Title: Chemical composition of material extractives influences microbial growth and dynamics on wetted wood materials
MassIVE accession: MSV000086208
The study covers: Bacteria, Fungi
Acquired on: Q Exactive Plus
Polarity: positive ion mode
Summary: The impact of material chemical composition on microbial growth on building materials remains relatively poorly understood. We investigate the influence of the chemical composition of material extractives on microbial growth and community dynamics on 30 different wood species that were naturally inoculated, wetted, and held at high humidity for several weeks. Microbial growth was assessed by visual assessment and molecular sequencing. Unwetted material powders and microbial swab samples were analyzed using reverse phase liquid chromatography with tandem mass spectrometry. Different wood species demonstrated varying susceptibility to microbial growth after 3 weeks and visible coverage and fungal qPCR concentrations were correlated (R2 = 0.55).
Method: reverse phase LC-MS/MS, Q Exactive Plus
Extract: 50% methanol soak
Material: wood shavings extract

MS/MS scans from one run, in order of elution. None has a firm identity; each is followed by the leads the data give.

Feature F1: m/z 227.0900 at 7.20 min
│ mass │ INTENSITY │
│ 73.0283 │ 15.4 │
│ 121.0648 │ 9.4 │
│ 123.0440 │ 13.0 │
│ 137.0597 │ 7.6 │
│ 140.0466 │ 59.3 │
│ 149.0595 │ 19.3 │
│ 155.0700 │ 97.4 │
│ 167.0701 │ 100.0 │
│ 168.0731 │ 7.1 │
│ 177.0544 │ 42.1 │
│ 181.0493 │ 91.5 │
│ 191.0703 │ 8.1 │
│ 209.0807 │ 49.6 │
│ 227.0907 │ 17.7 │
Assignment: Tentatively COc1cc(C(=O)CCO)cc(OC)c1O or a related isomer (C11H14O5, [M+H]+). Class: Organooxygen compounds. Confidence 0.51.
Assigned peaks: 227.0907 C11H15O5+ precursor | 209.0807 C11H13O4+ | 191.0703 C11H11O3+ | 181.0493 C9H9O4+ | 177.0544 C10H9O3+ | 167.0701 C9H11O3+ | 155.0700 C8H11O3+ | 149.0595 C9H9O2+ | 140.0466 C7H8O3+• | 137.0597 C8H9O2+ | 123.0440 C7H7O2+ | 121.0648 C8H9O+ | 73.0283 C3H5O2+
Structure candidates for C11H14O5 [M+H]+, most likely first: 0.10 COc1cc(C(=O)CCO)cc(OC)c1O | 0.90 none of these

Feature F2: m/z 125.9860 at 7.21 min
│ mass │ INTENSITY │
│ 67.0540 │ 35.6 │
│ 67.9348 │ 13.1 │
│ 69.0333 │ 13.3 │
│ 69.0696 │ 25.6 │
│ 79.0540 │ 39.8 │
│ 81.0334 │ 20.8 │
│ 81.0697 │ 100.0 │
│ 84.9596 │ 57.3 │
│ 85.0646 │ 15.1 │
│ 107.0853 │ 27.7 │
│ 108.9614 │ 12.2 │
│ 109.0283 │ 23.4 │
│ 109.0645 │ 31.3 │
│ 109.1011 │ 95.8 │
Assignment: Probably not a sample metabolite as such: calcium adduct ion, CaC3H4NO2+. This scan alone may not settle the call. Confidence 0.73.

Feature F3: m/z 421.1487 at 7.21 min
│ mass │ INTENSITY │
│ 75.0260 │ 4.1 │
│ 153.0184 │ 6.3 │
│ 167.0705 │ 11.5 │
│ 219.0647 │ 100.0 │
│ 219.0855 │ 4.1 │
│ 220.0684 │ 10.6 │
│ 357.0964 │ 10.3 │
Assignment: C21H25O9+; most likely C21H24O9 as [M+H]+. No structure assigned. Confidence 0.71.
Assigned peaks: 357.0964 C19H17O7+ | 219.0855 C9H15O6+ | 219.0647 C12H11O4+ | 167.0705 C9H11O3+ | 153.0184 C7H5O4+

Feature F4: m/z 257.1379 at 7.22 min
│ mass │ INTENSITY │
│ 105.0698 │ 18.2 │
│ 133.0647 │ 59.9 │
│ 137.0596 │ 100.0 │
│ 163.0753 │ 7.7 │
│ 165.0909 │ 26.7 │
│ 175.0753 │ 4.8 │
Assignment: [M+H]+ of C13H20O5; best candidate, uncertain: 2-[4-(3-Hydroxypropyl)-2-methoxyphenoxy]-1,3-propanediol, COc1cc(CCCO)ccc1OC(CO)CO. Class: Phenol ethers. Confidence 0.65.
Assigned peaks: 175.0753 C11H11O2+ | 165.0909 C10H13O2+ | 163.0753 C10H11O2+ | 137.0596 C8H9O2+ | 133.0647 C9H9O+ | 105.0698 C8H9+
Structure candidates for C13H20O5 [M+H]+, most likely first: 0.65 2-[4-(3-Hydroxypropyl)-2-methoxyphenoxy]-1,3-propanediol, COc1cc(CCCO)ccc1OC(CO)CO | 0.35 none of these

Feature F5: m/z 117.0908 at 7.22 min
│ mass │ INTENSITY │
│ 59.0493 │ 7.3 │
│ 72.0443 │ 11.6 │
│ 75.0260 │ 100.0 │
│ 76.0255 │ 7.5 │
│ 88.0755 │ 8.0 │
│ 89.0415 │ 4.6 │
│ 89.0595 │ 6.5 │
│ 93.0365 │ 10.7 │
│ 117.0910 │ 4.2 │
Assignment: Composition C6H13O2+; not identified further. This scan alone may not settle the call. Some main peaks are unassigned, so the spectrum may be mixed.

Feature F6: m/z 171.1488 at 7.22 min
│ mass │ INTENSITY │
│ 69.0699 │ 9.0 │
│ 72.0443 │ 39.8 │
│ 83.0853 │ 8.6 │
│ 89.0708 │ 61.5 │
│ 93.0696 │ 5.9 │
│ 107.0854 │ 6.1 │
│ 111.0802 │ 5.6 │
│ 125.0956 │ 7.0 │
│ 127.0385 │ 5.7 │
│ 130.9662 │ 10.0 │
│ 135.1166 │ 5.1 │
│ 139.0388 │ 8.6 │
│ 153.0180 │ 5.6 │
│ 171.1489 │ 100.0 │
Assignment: Tentatively 3-Cyclohexyl-1,1-dimethylurea, CN(C)C(=O)NC1CCCCC1 or a related isomer (C9H18N2O, [M+H]+). Confidence 0.54.
Assigned peaks: 171.1489 C9H19N2O+ precursor | 125.0956 C8H13O+ | 111.0802 C7H11O+ | 107.0854 C8H11+ | 93.0696 C7H9+ | 89.0708 C3H9N2O+ | 83.0853 C6H11+ | 72.0443 C3H6NO+ | 69.0699 C5H9+
Structure candidates for C9H18N2O [M+H]+, most likely first: 0.29 3-Cyclohexyl-1,1-dimethylurea, CN(C)C(=O)NC1CCCCC1 | 0.71 none of these

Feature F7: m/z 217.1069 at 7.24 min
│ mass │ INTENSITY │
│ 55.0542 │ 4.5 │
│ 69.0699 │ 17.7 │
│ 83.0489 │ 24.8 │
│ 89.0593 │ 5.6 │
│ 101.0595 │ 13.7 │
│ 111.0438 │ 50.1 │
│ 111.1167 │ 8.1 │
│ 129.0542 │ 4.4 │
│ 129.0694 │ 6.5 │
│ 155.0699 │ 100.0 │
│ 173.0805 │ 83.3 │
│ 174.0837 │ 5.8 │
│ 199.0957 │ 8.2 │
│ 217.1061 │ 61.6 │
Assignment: [M+H]+ of C10H16O5; best candidate, uncertain: Lactone G (AA-DEG), O=C1CCCCC(=O)OCCOCCO1. Confidence 0.61.
Assigned peaks: 217.1061 C10H17O5+ precursor | 199.0957 C10H15O4+ | 173.0805 C8H13O4+ | 155.0699 C8H11O3+ | 129.0542 C6H9O3+ | 111.1167 C8H15+ | 111.0438 C6H7O2+ | 101.0595 C5H9O2+ | 89.0593 C4H9O2+ | 83.0489 C5H7O+ | 69.0699 C5H9+ | 55.0542 C4H7+
Structure candidates for C10H16O5 [M+H]+, most likely first: 0.61 Lactone G (AA-DEG), O=C1CCCCC(=O)OCCOCCO1 | 0.39 none of these

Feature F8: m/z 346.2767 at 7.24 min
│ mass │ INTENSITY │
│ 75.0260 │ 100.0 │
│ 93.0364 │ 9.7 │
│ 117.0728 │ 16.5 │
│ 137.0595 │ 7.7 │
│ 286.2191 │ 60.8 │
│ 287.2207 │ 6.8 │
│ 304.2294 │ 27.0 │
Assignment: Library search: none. Ranked ion formulas (unconfirmed): C19H40NO2S+, score 0.41. Losses from the precursor: C3H6 to 304.2294.

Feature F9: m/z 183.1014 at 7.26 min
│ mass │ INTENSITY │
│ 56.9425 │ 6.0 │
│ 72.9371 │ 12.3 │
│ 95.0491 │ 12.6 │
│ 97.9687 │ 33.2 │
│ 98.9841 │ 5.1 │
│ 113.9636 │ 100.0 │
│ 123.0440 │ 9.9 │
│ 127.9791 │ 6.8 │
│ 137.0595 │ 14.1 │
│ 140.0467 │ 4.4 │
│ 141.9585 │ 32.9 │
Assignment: Composition C10H15O3+; not identified further. This ion alone may not settle the call. Some main peaks are unassigned, so the spectrum may be mixed.

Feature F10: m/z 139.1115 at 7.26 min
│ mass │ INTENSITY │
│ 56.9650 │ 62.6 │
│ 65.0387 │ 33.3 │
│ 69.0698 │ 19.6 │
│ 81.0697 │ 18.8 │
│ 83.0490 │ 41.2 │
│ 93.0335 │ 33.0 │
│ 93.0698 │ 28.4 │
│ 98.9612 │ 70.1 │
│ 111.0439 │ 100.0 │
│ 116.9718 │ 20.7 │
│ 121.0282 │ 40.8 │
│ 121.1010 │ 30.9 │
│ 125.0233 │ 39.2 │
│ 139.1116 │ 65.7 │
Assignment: Composition C9H15O+; not identified further. Some main peaks are unassigned, so the spectrum may be mixed.

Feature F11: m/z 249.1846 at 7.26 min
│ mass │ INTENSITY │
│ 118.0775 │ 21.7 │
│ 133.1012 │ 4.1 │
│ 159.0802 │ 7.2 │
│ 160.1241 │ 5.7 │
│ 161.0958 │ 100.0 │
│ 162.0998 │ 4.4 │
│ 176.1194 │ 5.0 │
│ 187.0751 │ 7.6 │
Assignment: C16H25O2+; most likely C16H24O2 as [M+H]+. No structure assigned. Confidence 0.77.
Assigned peaks: 161.0958 C11H13O+ | 133.1012 C10H13+ | 118.0775 C9H10+•

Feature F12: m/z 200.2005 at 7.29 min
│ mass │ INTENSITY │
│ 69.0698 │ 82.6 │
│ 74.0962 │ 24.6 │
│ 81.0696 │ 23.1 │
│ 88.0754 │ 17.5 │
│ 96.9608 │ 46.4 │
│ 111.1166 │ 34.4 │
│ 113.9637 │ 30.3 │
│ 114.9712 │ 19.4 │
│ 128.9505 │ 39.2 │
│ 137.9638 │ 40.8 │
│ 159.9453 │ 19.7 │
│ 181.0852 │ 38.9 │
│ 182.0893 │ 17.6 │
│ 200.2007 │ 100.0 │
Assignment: Best ion formula, uncertain: C12H26NO+. This scan alone may not settle the call. Some main peaks are unassigned, so the spectrum may be mixed.

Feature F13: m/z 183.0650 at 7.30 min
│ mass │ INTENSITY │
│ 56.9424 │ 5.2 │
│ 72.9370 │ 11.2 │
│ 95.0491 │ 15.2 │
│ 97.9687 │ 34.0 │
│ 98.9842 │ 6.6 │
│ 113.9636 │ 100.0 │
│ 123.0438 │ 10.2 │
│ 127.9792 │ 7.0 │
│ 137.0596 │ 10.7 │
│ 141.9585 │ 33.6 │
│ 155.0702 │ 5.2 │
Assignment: C9H11O4+; most likely C9H10O4 as [M+H]+. No structure assigned. Some main peaks are unassigned, so the spectrum may be mixed.

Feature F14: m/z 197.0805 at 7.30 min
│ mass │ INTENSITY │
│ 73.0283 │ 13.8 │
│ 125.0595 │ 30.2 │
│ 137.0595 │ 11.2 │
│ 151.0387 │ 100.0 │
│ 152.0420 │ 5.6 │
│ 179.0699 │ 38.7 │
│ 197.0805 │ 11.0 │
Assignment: [M+H]+ of C10H12O4; best candidate, uncertain: beta-Hydroxypropiovanillone, COc1cc(C(=O)CCO)ccc1O. Confidence 0.57.
Assigned peaks: 197.0805 C10H13O4+ precursor | 179.0699 C10H11O3+ | 151.0387 C8H7O3+ | 137.0595 C8H9O2+ | 125.0595 C7H9O2+ | 73.0283 C3H5O2+
Structure candidates for C10H12O4 [M+H]+, most likely first: 0.57 beta-Hydroxypropiovanillone, COc1cc(C(=O)CCO)ccc1O | 0.03 3-hydroxy-1-(3-hydroxy-4-methoxyphenyl)propan-1-one, COc1ccc(C(=O)CCO)cc1O | 0.40 none of these

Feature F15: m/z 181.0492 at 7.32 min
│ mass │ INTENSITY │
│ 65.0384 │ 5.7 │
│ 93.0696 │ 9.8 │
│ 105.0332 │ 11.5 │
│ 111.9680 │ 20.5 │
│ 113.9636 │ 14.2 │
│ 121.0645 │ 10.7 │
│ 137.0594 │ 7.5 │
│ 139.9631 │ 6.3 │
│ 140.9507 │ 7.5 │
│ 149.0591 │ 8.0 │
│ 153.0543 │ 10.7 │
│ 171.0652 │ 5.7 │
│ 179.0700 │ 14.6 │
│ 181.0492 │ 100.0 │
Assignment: Composition C9H9O4+; not identified further. This scan alone may not settle the call.

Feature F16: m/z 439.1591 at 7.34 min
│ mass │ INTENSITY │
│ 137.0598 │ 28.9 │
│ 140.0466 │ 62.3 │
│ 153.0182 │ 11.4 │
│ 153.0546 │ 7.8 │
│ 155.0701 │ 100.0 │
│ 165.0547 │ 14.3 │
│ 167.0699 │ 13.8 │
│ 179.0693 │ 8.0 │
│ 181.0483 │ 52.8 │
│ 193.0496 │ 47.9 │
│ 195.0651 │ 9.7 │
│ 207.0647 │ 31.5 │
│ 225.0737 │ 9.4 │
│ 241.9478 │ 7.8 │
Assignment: C21H27O10+; most likely C21H26O10 as [M+H]+. No structure assigned. Confidence 0.82.
Assigned peaks: 207.0647 C11H11O4+ | 195.0651 C10H11O4+ | 193.0496 C10H9O4+ | 181.0483 C9H9O4+ | 179.0693 C10H11O3+ | 167.0699 C9H11O3+ | 165.0547 C9H9O3+ | 155.0701 C8H11O3+ | 153.0546 C8H9O3+ | 153.0182 C7H5O4+ | 140.0466 C7H8O3+• | 137.0598 C8H9O2+

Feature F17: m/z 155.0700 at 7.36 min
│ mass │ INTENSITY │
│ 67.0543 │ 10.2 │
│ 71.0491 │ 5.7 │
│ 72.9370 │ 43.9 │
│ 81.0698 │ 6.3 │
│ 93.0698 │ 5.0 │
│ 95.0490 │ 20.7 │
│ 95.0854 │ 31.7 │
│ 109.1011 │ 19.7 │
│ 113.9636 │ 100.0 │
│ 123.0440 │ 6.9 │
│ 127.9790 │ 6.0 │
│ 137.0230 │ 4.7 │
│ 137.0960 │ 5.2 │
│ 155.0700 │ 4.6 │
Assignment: C8H11O3+; most likely C8H10O3 as [M+H]+. No structure assigned. Some main peaks are unassigned, so the spectrum may be mixed.

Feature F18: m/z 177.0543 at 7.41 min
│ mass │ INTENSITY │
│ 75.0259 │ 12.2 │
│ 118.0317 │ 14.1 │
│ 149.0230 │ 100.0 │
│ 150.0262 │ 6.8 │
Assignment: [M+H-H2O]+ of C10H10O4; best candidate, uncertain: Monoethyl phthalate, CCOC(=O)c1ccccc1C(=O)O. Confidence 0.61.
Assigned peaks: 149.0230 C8H5O3+
Structure candidates for C10H10O4 [M+H-H2O]+, most likely first: 0.61 Monoethyl phthalate, CCOC(=O)c1ccccc1C(=O)O | 0.39 none of these

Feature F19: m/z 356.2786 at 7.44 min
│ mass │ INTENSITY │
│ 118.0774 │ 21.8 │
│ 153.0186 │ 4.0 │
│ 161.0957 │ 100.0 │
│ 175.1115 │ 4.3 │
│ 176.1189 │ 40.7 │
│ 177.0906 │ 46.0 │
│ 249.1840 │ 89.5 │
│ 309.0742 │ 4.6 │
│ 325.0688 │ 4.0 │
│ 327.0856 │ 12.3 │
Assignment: [M+NH4]+ of C20H34O4; best candidate, uncertain: 1,4-bis(2-tert-butylperoxypropan-2-yl)benzene, CC(C)(C)OOC(C)(C)c1ccc(C(C)(C)OOC(C)(C)C)cc1. Confidence 0.56.
Assigned peaks: 177.0906 C11H13O2+ | 176.1189 C12H16O+• | 175.1115 C12H15O+ | 161.0957 C11H13O+ | 118.0774 C9H10+•
Structure candidates for C20H34O4 [M+NH4]+, most likely first: 0.56 1,4-bis(2-tert-butylperoxypropan-2-yl)benzene, CC(C)(C)OOC(C)(C)c1ccc(C(C)(C)OOC(C)(C)C)cc1 | 0.44 none of these

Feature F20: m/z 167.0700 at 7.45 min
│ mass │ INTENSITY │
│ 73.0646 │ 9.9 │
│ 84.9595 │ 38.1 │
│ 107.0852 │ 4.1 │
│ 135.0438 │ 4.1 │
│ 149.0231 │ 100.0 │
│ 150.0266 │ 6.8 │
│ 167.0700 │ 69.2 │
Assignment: C9H11O3+; most likely C9H10O3 as [M+H]+. No structure assigned. Some main peaks are unassigned, so the spectrum may be mixed.

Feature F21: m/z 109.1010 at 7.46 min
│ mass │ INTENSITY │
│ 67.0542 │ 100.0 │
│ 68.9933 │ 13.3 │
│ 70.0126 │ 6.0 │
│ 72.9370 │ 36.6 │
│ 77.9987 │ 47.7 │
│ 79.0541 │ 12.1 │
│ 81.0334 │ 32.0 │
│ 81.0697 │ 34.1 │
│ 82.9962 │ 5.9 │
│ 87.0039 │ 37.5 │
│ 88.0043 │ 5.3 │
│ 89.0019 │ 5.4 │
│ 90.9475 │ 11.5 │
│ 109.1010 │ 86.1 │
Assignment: Best ion formula, uncertain: C8H13+.

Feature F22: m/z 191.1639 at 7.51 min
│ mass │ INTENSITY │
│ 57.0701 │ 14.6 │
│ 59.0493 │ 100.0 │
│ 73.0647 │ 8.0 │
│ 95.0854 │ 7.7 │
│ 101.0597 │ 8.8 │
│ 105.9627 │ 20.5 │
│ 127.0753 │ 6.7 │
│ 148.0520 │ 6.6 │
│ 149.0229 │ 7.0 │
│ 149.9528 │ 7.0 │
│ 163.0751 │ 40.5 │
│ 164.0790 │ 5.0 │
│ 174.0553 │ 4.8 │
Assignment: C10H23O3+; most likely C10H22O3 as [M+H]+. No structure assigned. Class: Organooxygen compounds. Confidence 0.85.
Assigned peaks: 101.0597 C5H9O2+ | 95.0854 C7H11+ | 73.0647 C4H9O+ | 59.0493 C3H7O+ | 57.0701 C4H9+
Structure candidates for C10H22O3 [M+H]+, most likely first: 0.20 1-(1-butoxypropan-2-yloxy)propan-2-ol, CCCCOCC(C)OCC(C)O | 0.04 2-(2-butoxypropoxy)propan-1-ol, CCCCOC(C)COC(C)CO | 0.76 none of these

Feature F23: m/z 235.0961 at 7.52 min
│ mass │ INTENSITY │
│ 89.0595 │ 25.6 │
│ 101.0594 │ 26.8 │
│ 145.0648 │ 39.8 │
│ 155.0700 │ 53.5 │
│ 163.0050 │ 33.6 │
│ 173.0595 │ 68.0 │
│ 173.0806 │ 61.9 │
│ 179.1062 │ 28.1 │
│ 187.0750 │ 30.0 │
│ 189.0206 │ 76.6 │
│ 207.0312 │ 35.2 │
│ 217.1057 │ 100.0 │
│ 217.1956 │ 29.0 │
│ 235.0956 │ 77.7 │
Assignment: C13H15O4+; most likely C13H14O4 as [M+H]+. No structure assigned.

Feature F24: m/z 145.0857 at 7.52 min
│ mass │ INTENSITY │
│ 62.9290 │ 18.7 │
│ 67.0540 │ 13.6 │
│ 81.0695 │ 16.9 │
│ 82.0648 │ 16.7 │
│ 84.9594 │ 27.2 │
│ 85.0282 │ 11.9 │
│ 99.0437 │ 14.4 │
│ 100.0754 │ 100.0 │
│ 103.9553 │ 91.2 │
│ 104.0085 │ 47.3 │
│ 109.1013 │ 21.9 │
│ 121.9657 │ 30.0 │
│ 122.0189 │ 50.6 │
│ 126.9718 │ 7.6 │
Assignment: C7H13O3+; most likely C7H12O3 as [M+H]+. No structure assigned. Some main peaks are unassigned, so the spectrum may be mixed.

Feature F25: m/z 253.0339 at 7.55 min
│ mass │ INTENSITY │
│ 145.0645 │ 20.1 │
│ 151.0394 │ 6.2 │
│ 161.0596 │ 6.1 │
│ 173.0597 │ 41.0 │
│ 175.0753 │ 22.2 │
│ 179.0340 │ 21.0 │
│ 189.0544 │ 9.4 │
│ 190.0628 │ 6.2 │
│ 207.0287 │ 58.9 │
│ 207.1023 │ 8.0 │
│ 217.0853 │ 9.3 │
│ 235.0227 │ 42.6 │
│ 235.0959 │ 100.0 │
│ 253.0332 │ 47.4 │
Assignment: Composition C11H9O7+; not identified further.

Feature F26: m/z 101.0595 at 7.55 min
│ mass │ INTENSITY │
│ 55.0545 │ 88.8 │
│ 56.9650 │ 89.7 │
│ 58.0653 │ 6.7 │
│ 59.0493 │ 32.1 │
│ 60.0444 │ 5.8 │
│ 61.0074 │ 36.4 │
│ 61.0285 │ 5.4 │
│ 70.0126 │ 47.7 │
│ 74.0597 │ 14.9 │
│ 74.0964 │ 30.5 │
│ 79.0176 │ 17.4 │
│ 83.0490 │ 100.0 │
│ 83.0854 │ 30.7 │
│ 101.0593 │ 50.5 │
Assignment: C5H9O2+; most likely C5H8O2 as [M+H]+. No structure assigned.

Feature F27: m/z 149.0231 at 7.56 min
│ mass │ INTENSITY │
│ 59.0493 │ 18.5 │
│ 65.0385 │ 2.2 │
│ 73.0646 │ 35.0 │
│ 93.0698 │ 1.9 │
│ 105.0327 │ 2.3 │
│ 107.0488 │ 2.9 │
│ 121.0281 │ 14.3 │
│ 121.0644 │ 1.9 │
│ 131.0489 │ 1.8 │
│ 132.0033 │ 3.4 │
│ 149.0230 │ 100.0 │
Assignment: Best ion formula, uncertain: C8H5O3+. This scan alone may not settle the call.

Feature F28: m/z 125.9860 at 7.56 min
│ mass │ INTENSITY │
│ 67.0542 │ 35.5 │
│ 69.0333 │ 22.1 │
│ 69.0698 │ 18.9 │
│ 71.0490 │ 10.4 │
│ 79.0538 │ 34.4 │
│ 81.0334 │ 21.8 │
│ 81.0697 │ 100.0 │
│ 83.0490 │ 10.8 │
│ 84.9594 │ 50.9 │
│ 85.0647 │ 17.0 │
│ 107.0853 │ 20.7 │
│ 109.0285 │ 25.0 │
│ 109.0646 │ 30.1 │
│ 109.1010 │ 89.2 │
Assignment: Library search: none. No confident formula.

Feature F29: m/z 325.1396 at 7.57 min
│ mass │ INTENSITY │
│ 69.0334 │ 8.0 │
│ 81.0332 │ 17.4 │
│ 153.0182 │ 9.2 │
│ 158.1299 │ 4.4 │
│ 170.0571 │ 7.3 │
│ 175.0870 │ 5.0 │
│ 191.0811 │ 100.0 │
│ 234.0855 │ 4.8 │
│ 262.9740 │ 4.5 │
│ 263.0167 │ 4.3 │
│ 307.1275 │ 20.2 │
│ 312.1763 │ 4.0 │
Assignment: [M+H]+ of C15H20N2O6, probably Quinoxalinedione + 2Methyl +, Cc1cc2[nH]c(=O)c(=O)n(CC(O)C(O)C(O)CO)c2cc1C. Class: Diazanaphthalenes. Confidence 0.81.
Assigned peaks: 307.1275 C15H19N2O5+ | 191.0811 C10H11N2O2+ from *n1c(=O)c(=O)[nH]c2cc(C)c(C)cc21 | 175.0870 C10H11N2O+ | 153.0182 C7H5O4+ | 81.0332 C5H5O+ | 69.0334 C4H5O+
Structure candidates for C15H20N2O6 [M+H]+, most likely first: 0.81 Quinoxalinedione + 2Methyl +, Cc1cc2[nH]c(=O)c(=O)n(CC(O)C(O)C(O)CO)c2cc1C | 0.19 none of these
